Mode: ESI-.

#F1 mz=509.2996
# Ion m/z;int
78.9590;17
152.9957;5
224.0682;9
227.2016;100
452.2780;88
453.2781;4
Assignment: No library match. Ranked ion formulas (unconfirmed): C23H46N2O8P- (77% of fragment height). Energy setting: 27.5.

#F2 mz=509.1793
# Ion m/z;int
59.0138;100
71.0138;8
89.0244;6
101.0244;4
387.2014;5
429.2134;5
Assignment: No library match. No formula scored well. By mass alone: 89.0244 C3H5O3-, 71.0138 C3H3O2-, 59.0138 C2H3O2-. Energy setting: 27.5.

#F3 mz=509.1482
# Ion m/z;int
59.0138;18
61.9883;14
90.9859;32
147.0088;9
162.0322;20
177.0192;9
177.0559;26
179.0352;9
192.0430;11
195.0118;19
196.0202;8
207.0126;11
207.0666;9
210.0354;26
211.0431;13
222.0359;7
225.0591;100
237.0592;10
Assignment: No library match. No formula scored well. By mass alone: 59.0138 C2H3O2-. Energy setting: 27.5.

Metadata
Organism listed for the study: Sagittaria trifolia
Acquired on: Q Exactive
Data set: Reference metabolome of Sagittaria trifolia, several tissues, redundant spectra removed
